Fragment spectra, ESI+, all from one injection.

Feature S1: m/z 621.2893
265.1331 (4, C17H17N2O+), 325.1180 (5, C18H17N2O4+), 339.1345 (4), 340.1414 (9), 341.1491 (100, C19H21N2O4+), 386.1901 (3), 387.1925 (6, C21H27N2O5+), 404.1975 (5, C24H26N3O3+), 405.2047 (4), 448.1859 (11, C25H26N3O5+), 449.1947 (21, C27H29O6+), 450.2017 (7, C25H28N3O5+), 480.2118 (12, C26H30N3O6+)
Interpretation: Likely formula C33H40N4O8 ([M+H]+, ion C33H41N4O8+). It comes off at 3.4 min.

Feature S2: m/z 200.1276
74.0965 (6, C4H12N+), 88.9685 (6), 100.0755 (8, C5H10NO+), 106.9920 (12), 112.0758 (13, C6H10NO+ (C4H8O2 lost)), 117.9592 (6), 125.0026 (25), 128.9507 (40), 131.0019 (4), 135.9454 (9), 138.0913 (11, C8H12NO+ (C2H6O2 lost)), 146.9613 (19), 153.9561 (5), 154.1227 (51, C9H16NO+ (CH2O2 lost)), 158.0030 (15), 158.9614 (15), 176.9719 (6), 182.1176 (100, C10H16NO2+ (H2O lost))
Interpretation: Likely formula C10H17NO3 ([M+H]+, ion C10H18NO3+). It comes off at 3.4 min.
Candidates for C10H17NO3 [M+H]+, with the chance of each: 5-(2-oxopiperidin-1-yl)pentanoic acid, O=C(O)CCCCN1CCCCC1=O, p=0.43; something else, p=0.57

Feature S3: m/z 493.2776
109.0648 (60, C7H9O+), 129.0546 (14, C6H9O3+), 145.1012 (24, C11H13+), 235.1479 (21, C18H19+), 237.1635 (14, C18H21+), 253.1586 (84, C18H21O+), 255.1743 (14, C18H23O+), 271.1691 (100, C18H23O2+), 281.1536 (20), 281.1898 (22, C20H25O+), 283.2050 (22, C20H27O+), 299.1642 (89, C19H23O3+), 317.1737 (28, C19H25O4+), 363.2316 (15, C25H31O2+), 375.2291 (12), 381.2425 (17, C25H33O3+), 393.2425 (32, C26H33O3+), 411.2533 (24, C26H35O4+ (CH6O4 lost))
Interpretation: Likely formula C27H40O8 ([M+H]+, ion C27H41O8+). It comes off at 3.5 min.

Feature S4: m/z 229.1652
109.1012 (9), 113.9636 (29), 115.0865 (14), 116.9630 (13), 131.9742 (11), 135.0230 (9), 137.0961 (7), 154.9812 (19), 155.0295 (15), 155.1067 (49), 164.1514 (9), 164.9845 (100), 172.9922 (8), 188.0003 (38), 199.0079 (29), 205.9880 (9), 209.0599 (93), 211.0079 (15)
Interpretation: Ion formula probably C10H21N4O2+. This spectrum alone may not be enough to confirm it. Much of the strong signal is not assigned to this ion. It comes off at 3.5 min.

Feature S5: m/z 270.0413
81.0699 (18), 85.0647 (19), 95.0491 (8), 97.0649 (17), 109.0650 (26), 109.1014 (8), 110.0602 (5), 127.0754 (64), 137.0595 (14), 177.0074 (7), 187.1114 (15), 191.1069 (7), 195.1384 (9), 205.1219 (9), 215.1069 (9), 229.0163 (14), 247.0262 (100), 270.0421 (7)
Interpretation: Small ions: 127.0754 C7H11O2+, 109.0650 C7H9O+, 97.0649 C6H9O+, 95.0491 C6H7O+, 85.0647 C5H9O+, 81.0699 C6H9+. It comes off at 3.5 min.

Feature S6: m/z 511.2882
70.0653 (4), 84.0808 (5), 109.0648 (61, C7H9O+), 145.1014 (16, C11H13+), 147.1165 (20, C11H15+), 235.1485 (11, C18H19+), 237.1643 (7, C18H21+), 239.1799 (4), 253.1584 (55, C18H21O+), 263.1432 (6, C19H19O+), 267.1747 (30, C19H23O+), 271.1691 (87, C18H23O2+), 281.1532 (24, C19H21O2+), 285.1847 (42, C19H25O2+), 299.1639 (100), 317.1740 (52, C19H25O4+), 371.1237 (5), 493.2876 (5)
Interpretation: Ion formula probably C27H43O9+. This ion alone may not settle the call. It comes off at 3.5 min.

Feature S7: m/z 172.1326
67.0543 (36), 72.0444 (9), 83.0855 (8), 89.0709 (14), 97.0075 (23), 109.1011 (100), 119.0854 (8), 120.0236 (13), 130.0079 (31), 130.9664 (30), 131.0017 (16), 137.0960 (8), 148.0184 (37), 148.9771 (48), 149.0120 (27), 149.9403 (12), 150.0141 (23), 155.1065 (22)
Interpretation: Likely formula C9H14O2 ([M+NH4]+, ion C9H18NO2+). Much of the strong signal is not assigned to this ion. It comes off at 3.5 min.

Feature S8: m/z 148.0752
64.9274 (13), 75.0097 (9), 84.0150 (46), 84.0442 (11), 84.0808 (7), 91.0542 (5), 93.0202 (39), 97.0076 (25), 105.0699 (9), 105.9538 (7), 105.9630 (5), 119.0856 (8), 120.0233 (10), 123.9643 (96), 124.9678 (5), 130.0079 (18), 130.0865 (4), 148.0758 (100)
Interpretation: The ion is C9H10NO+. Possibly formed in the source. It comes off at 3.5 min.

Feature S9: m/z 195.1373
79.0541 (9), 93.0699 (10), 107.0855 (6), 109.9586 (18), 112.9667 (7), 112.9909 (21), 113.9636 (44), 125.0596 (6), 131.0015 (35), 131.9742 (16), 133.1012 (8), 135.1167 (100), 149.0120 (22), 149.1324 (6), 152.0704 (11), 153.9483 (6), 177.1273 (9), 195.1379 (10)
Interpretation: Likely formula C12H18O2 ([M+H]+, ion C12H19O2+). Much of the strong signal is not assigned to this ion. It comes off at 3.3 min.

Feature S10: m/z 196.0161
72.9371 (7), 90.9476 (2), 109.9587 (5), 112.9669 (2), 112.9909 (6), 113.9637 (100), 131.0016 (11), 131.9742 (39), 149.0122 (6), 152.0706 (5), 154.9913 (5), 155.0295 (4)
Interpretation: Likely iron adduct ion: FeC6H10N3O+. It comes off at 3.4 min.

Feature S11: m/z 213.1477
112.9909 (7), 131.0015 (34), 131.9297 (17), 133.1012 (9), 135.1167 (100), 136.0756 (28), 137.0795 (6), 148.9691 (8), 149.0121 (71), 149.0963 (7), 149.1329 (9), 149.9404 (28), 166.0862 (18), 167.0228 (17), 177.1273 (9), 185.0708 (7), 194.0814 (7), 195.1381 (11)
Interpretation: Likely formula C12H20O3 ([M+H]+, ion C12H21O3+). Much of the strong signal is not assigned to this ion. It comes off at 3.3 min.

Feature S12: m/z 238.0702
55.0546 (1), 57.0339 (1), 59.0494 (5, C3H7O+), 119.0240 (4), 137.0345 (6), 138.0185 (53, C6H4NO3+), 149.9608 (2), 151.9768 (2), 156.0291 (19, C6H6NO4+ (C5H6O lost)), 163.9766 (2), 164.0708 (11, C9H10NO2+ (C2H2O3 lost)), 167.9943 (2), 177.9924 (9), 192.1023 (1), 219.0767 (8), 238.0705 (100, C11H12NO5+ precursor)
Interpretation: Likely formula C11H11NO5 ([M+H]+, ion C11H12NO5+). A better scan would help confirm this. It comes off at 3.3 min.

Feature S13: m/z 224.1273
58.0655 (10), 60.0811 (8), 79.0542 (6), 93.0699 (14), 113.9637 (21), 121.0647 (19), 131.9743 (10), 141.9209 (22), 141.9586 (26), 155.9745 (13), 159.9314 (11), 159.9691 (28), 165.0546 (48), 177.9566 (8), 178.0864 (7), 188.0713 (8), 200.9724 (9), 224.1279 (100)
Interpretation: The ion is C12H18NO3+. A better scan would help confirm this. It comes off at 3.5 min.

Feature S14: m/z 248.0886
84.0810 (2), 105.0697 (2), 107.0491 (100, C7H7O+), 110.1046 (2), 124.0759 (48, C7H10NO+), 142.0865 (48, C7H12NO2+), 149.0121 (3), 229.0607 (5), 229.1224 (2), 230.0824 (3), 230.1175 (68), 248.0900 (34, C11H15NNaO4+ precursor)
Interpretation: Ion formula probably C11H15NNaO4+. A better scan would help confirm this. It comes off at 3.4 min.
Candidates for C11H15NO4 [M+Na]+, with the chance of each: 3-hydroxy-2-[(4-methoxyphenyl)methylamino]propanoic acid, COc1ccc(CNC(CO)C(=O)O)cc1, p=0.13; COC(=O)C(C)(N)Cc1ccc(O)c(O)c1, p=0.04; something else, p=0.83

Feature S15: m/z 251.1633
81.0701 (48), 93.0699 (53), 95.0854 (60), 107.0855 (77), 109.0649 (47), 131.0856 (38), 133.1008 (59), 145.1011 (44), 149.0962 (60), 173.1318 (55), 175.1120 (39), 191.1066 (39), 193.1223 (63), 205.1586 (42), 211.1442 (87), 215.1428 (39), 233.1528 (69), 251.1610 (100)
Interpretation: Precursor loses H2O to 233.1528, 2 H2O to 215.1428, CH2O2 to 205.1586. Small ions: 173.1318 C13H17+, 149.0962 C10H13O+, 145.1011 C11H13+, 133.1008 C10H13+, 131.0856 C10H11+, 109.0649 C7H9O+, 107.0855 C8H11+, 95.0854 C7H11+, 93.0699 C7H9+, 81.0701 C6H9+. It comes off at 3.4 min.

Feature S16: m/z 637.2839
124.0758 (28, C7H10NO+), 140.0706 (58, C7H10NO2+), 148.0756 (53, C9H10NO+), 164.0706 (43, C9H10NO2+), 166.0862 (60, C9H12NO2+), 174.0554 (15, C10H8NO2+), 182.0812 (43, C9H12NO3+), 287.1387 (48, C16H19N2O3+), 311.1385 (100, C18H19N2O3+), 312.1460 (19, C18H20N2O3+•), 313.1176 (21, C17H17N2O4+), 313.1542 (35, C18H21N2O3+), 329.1483 (13, C18H21N2O4+), 337.1181 (34, C19H17N2O4+), 338.1262 (14, C19H18N2O4+•), 339.1324 (18, C16H21NO7+•), 452.2174 (100, C25H30N3O5+), 478.1961 (30, C26H28N3O6+)
Interpretation: Ion formula probably C33H41N4O9+. It comes off at 3.5 min.

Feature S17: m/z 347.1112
123.0439 (4), 157.0615 (4), 199.0754 (13, C13H11O2+), 205.0694 (2), 223.0755 (2), 226.0859 (4), 237.0904 (7, C16H13O2+), 255.0540 (6), 265.0856 (64, C17H13O3+ (CH6O4 lost)), 273.0640 (12), 283.0953 (14, C17H15O4+ (CH2O2 + H2O lost)), 285.0867 (4), 285.1265 (5), 293.0798 (8, C18H13O4+ (3 H2O lost)), 311.0909 (100, C18H15O5+ (2 H2O lost)), 311.1446 (5), 329.1127 (9), 329.1520 (9)
Interpretation: Likely formula C18H18O7 ([M+H]+, ion C18H19O7+). It comes off at 3.3 min.
Candidates for C18H18O7 [M+H]+, with the chance of each: Icacenone, O=C1CC2C(CC3OC(=O)C4C3C23COC4(O)C(O)C3)c2occc21, p=0.10; O=C1OCC(C(O)c2ccc(O)c(O)c2)C1Cc1ccc(O)c(O)c1, p=0.06; O=C(O)CCCC1=C(CCCC(=O)O)C(=O)c2c(O)cccc2C1=O, p=0.03; something else, p=0.81

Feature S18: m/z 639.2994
124.0756 (19, C7H10NO+), 142.0860 (64, C7H12NO2+), 148.0755 (25, C9H10NO+), 164.0704 (11, C9H10NO2+), 166.0863 (98, C9H12NO2+), 174.0548 (68, C10H8NO2+), 263.1379 (26), 289.1532 (20), 307.1641 (22, C16H23N2O4+), 311.1393 (22, C18H19N2O3+), 312.1391 (18), 313.1533 (34), 315.1330 (32, C17H19N2O4+), 339.1333 (100, C19H19N2O4+), 340.1399 (21, C16H22NO7+), 453.2202 (22), 454.2322 (32, C25H32N3O5+), 480.2123 (33, C26H30N3O6+)
Interpretation: Likely formula C33H42N4O9 ([M+H]+, ion C33H43N4O9+). It comes off at 3.5 min.

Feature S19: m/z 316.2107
70.0653 (3), 84.0808 (17, C5H10N+), 102.0914 (18, C5H12NO+), 120.0812 (3), 130.0863 (100, C6H12NO2+), 133.0653 (3), 147.0437 (23, C9H7O2+), 148.0476 (4), 190.1071 (11, C8H16NO4+), 234.1483 (3), 249.0908 (7), 251.1065 (50), 252.1096 (26), 267.1012 (9), 268.1043 (3), 279.1008 (9), 280.1059 (3), 316.2114 (9, C16H30NO5+ precursor)
Interpretation: Likely formula C16H29NO5 ([M+H]+, ion C16H30NO5+). It comes off at 3.4 min.

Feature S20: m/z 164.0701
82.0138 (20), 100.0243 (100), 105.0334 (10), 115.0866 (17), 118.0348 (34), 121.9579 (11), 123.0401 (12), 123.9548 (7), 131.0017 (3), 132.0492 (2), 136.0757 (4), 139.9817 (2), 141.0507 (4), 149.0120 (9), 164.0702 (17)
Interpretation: Ion formula probably C9H10NO2+. This ion alone may not settle the call. Much of the strong signal is not assigned to this ion. It comes off at 3.3 min.

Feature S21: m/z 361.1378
60.0447 (50, C2H6NO+), 87.0440 (17, C4H7O2+), 89.0597 (48, C4H9O2+), 95.0856 (14, C7H11+), 99.0441 (14, C5H7O2+), 100.0754 (16, C5H10NO+), 116.0705 (18, C5H10NO2+), 172.1331 (39), 256.0973 (57, C15H14NO3+), 258.1122 (37, C15H16NO3+), 283.1083 (16, C16H15N2O3+ (C2H6O3 lost)), 284.0913 (100, C16H14NO4+ (C2H7NO2 lost)), 297.0858 (19, C16H13N2O4+ (C2H8O2 lost)), 298.1054 (35), 308.0910 (34, C18H14NO4+ (2 H2O + NH3 lost)), 325.1575 (67), 326.1020 (85, C18H16NO5+ (H2O + NH3 lost)), 361.1372 (16, C18H21N2O6+ precursor)
Interpretation: Ion formula probably C18H21N2O6+. A better scan would help confirm this. It comes off at 3.5 min.

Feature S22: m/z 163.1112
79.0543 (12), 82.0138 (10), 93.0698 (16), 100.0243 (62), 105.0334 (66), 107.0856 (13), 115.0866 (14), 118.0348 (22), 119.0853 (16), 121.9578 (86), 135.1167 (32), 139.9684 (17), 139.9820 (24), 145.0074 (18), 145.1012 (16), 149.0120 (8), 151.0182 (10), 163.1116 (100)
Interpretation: The ion is C11H15O+. Possibly formed in the source. It comes off at 3.3 min.

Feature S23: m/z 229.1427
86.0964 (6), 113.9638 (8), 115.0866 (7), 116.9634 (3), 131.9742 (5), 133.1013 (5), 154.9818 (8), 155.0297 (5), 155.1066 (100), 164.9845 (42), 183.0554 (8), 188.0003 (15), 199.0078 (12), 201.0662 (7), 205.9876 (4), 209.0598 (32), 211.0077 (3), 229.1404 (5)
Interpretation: The ion is C12H21O4+. This ion alone may not settle the call. It comes off at 3.5 min.

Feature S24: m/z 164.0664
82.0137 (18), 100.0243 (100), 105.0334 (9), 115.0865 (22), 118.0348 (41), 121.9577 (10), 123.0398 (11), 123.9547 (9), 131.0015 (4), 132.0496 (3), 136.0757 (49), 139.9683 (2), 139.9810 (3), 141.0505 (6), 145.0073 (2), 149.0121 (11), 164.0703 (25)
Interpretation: Unassigned. It comes off at 3.4 min.

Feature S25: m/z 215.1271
57.0337 (4), 81.0696 (3), 95.0855 (12, C7H11+), 97.0648 (100, C6H9O+), 123.0804 (26, C8H11O+ (C3H8O3 lost)), 129.0545 (6, C6H9O3+ (C5H10O lost)), 131.9298 (9), 132.9545 (4), 133.1010 (6, C10H13+ (CH6O4 lost)), 133.9269 (6), 141.0910 (12, C8H13O2+ (C3H6O2 lost)), 149.9405 (15), 150.9422 (4), 150.9656 (7), 151.1109 (4), 151.9374 (9), 197.1290 (10), 215.1268 (35, C11H19O4+ precursor)
Interpretation: Likely formula C11H18O4 ([M+H]+, ion C11H19O4+). It comes off at 3.4 min.

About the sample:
Species: Equus quagga boehmi
Instrument: Q Exactive
This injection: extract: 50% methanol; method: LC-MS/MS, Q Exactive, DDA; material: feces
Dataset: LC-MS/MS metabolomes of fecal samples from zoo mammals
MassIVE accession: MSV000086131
